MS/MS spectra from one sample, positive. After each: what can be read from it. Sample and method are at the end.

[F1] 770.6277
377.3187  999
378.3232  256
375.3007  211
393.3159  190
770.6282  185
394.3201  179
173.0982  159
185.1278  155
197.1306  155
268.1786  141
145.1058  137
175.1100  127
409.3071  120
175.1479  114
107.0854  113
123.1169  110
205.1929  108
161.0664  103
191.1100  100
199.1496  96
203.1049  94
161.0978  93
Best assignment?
Small ions: 123.1169 C9H15+, 107.0854 C8H11+. Observed at 621 s.

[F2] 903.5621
675.3176  999 C40H43N4O6+
903.5626  789 C55H75N4O7+ (precursor)
676.3211  233
591.2628  129 C35H35N4O5+
607.2574  125 C35H35N4O6+
592.2620  119
901.5505  103
593.2811  98
608.2523  90
520.2470  89 C34H34NO4+
610.2785  81 C37H40NO7+
677.3224  79
609.2714  77 C35H37N4O6+
625.2627  77 C35H37N4O7+
886.5628  76
887.5701  70
674.3126  67 C42H44NO7+
885.5489  66 C55H73N4O6+ loss of H2O
547.2354  66 C33H31N4O4+
594.2684  65
575.2524  56
635.2975  50 C40H43O7+
Identity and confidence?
Ion formula probably C55H75N4O7+. A better scan would help confirm this. Observed at 622 s.

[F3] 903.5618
903.5620  999 C55H75N4O7+ (precursor)
675.3167  996 C40H43N4O6+
591.2590  758 C35H35N4O5+
609.2681  505 C35H37N4O6+
676.3225  339
592.2618  314
885.5556  288 C55H73N4O6+ loss of H2O
607.2548  262 C35H35N4O6+
593.2742  220 C35H37N4O5+
608.2599  214 C35H36N4O6+•
886.5507  163
531.2418  155 C35H33NO4+•
610.2736  153
559.2397  131
625.2725  111
887.5734  102
901.5433  94
576.2654  88
575.2650  72 C35H35N4O4+
626.2678  70
677.3165  67
547.2453  65
Identity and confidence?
Ion C55H75N4O7+, likely [M+H]+ of C55H74N4O7; structure open. A better scan would help confirm this. Observed at 623 s.

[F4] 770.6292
377.3185  999 C28H41+
378.3198  358
375.3064  340
157.1026  281
393.3157  183 C28H41O+
187.1558  169
189.1616  147
109.1000  138
770.6324  136 C48H84NO6+ (precursor)
355.2244  125
209.1296  117
376.3002  105 C27H38N+
147.1176  104 C11H15+
135.1179  101
423.3636  99 C30H47O+
203.1765  98
177.1592  92
105.0715  91
123.1180  90
149.1351  89
231.2103  89 C17H27+
231.1736  87 C16H23O+
What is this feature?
Ion formula probably C48H84NO6+. Observed at 624 s.

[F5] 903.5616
661.3036  999 C39H41N4O6+
591.2599  901 C35H35N4O5+
575.2642  763 C35H35N4O4+
903.5634  725 C55H75N4O7+ (precursor)
609.2697  463 C35H37N4O6+
662.3047  417
592.2651  392
885.5556  354 C55H73N4O6+ loss of H2O
515.2438  316
576.2668  265
610.2736  232
593.2720  205
886.5568  190 C55H74N4O6+•
608.2632  159 C37H38NO7+
531.2415  155 C35H33NO4+•
516.2440  154
660.2960  128 C41H42NO7+
901.5474  122
549.2582  110 C31H37N2O7+
887.5616  106
559.2343  103 C34H31N4O4+
577.2745  100
Best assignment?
Ion C55H75N4O7+, likely [M+H]+ of C55H74N4O7; structure open. A better scan would help confirm this. Observed at 625 s.

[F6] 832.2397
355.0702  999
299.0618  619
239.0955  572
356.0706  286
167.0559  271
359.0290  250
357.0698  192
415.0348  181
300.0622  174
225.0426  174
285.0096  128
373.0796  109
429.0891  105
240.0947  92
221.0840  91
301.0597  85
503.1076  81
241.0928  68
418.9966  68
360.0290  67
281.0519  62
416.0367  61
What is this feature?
Likely siloxane background ion. Observed at 626 s.

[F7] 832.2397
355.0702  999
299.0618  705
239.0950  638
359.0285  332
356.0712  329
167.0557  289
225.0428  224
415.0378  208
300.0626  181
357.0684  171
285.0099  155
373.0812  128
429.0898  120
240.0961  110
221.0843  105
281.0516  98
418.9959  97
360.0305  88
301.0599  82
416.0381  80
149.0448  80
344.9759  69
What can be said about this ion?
Likely siloxane background ion. Observed at 627 s.

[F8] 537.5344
282.2790  999 C18H36NO+
283.2840  179
281.2950  121 C18H37N2+
299.3043  113 C18H39N2O+
Best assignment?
[M+H]+ of C34H68N2O2; a weak lead is N-[2-(hexadecanoylamino)ethyl]hexadecanamide, CCCCCCCCCCCCCCCC(=O)NCCNC(=O)CCCCCCCCCCCCCCC or something close to it. Observed at 627 s.
Possible structures for C34H68N2O2 [M+H]+ (probability): N-[2-(hexadecanoylamino)ethyl]hexadecanamide, CCCCCCCCCCCCCCCC(=O)NCCNC(=O)CCCCCCCCCCCCCCC, p=0.68 | not listed, p=0.32

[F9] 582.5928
282.2788  999 C18H36NO+
299.3050  412 C18H39N2O+
283.2818  269
281.2942  219 C18H37N2+
300.3113  42
Best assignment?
[M+NH4]+ of C36H72N2O2; probably N-[2-(hexadecanoylamino)ethyl]octadecanamide, CCCCCCCCCCCCCCCCCC(=O)NCCNC(=O)CCCCCCCCCCCCCCC or a near isomer. Observed at 627 s.
Possible structures for C36H72N2O2 [M+NH4]+ (probability): N-[2-(hexadecanoylamino)ethyl]octadecanamide, CCCCCCCCCCCCCCCCCC(=O)NCCNC(=O)CCCCCCCCCCCCCCC, p=0.71 | not listed, p=0.29

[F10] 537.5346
282.2786  999 C18H36NO+
281.2934  244 C18H37N2+
283.2814  236
299.3030  136
254.2458  46
Best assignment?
[M+H]+ of C34H68N2O2; a weak lead is N-[2-(hexadecanoylamino)ethyl]hexadecanamide, CCCCCCCCCCCCCCCC(=O)NCCNC(=O)CCCCCCCCCCCCCCC or something close to it. A better scan would help confirm this. Observed at 629 s.
Possible structures for C34H68N2O2 [M+H]+ (probability): N-[2-(hexadecanoylamino)ethyl]hexadecanamide, CCCCCCCCCCCCCCCC(=O)NCCNC(=O)CCCCCCCCCCCCCCC, p=0.68 | 2-hexyl-N-[2-(2-hexyldecanoylamino)ethyl]decanamide, CCCCCCCCC(CCCCCC)C(=O)NCCNC(=O)C(CCCCCC)CCCCCCCC, p=0.04 | not listed, p=0.28

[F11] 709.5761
709.5779  999 C46H77O5+ (precursor)
189.1630  852 C14H21+
217.1587  442 C15H21O+
235.1687  399 C15H23O2+
175.1480  387 C13H19+
271.2054  291 C19H27O+
407.3306  263 C29H43O+
317.2095  253 C20H29O3+
551.3293  213
607.3928  203
435.3281  187
190.1663  175
135.1162  163 C10H15+
495.2664  123
177.1614  123
191.1779  110
663.5643  96
201.1646  95 C15H21+
215.1798  91 C16H23+
272.2068  90
109.1003  86 C8H13+
253.1993  79
Best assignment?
Ion C46H77O5+, likely [M+H]+ of C46H76O5; structure open. Observed at 629 s.
Possible structures for C46H76O5 [M+H]+ (probability): CCCCCCCCCCCCCCCC(=O)OC1CCC2(C)C(CCC3(C)C2C(=O)C=C2C4CC(C)(C(=O)O)CCC4(C)CCC23C)C1(C)C, p=0.21 | CCCCCCCCCCCCCCCC(=O)OC1CCC2(C)C(CCC3(C)C2C(=O)C=C2C4CC(C)(C)CCC4(C(=O)O)CCC23C)C1(C)C (in silico), p=0.03 | not listed, p=0.76

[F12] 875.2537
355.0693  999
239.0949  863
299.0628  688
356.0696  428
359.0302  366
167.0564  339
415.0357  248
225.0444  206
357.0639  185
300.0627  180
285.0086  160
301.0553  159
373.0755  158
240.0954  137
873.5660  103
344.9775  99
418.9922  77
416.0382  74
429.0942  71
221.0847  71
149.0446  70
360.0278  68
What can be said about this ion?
Likely siloxane background ion. Observed at 631 s.

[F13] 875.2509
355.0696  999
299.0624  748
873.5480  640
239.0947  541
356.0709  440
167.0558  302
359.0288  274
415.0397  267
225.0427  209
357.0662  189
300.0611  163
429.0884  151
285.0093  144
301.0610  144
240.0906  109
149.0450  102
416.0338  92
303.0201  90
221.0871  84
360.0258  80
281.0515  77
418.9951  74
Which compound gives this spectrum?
Likely siloxane background ion. Observed at 633 s.

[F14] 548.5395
208.2061  999 C14H26N+
196.2068  185
209.2076  142
226.2190  122
236.2365  96 C16H30N+
264.2667  85
340.3568  60 C22H46NO+
282.2807  51
268.2637  45 C17H34NO+
265.2584  45
Identity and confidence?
A weak lead: Cer 36:1;O2, C36H71NO3, [M+H-H2O]+. This ion alone may not settle the call. Observed at 639 s.

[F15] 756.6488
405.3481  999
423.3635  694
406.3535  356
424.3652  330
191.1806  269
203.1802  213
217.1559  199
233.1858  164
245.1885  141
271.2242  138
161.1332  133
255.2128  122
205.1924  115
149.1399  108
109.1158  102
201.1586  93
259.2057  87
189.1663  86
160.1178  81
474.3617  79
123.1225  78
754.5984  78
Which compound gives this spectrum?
Ion formula probably C48H86NO5+. A better scan would help confirm this. Observed at 642 s.

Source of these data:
Species: Atta texana
Acquired on: maXis
This injection: extract: dichloromethane-methanol (2:1); method: C18 reversed phase LC, maXis Q-TOF, ESI positive; material: ant trash material; setting: trash location TT
Title: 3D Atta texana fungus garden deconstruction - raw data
Keywords: Atta texana, Fungus-growing Atta texana
Repository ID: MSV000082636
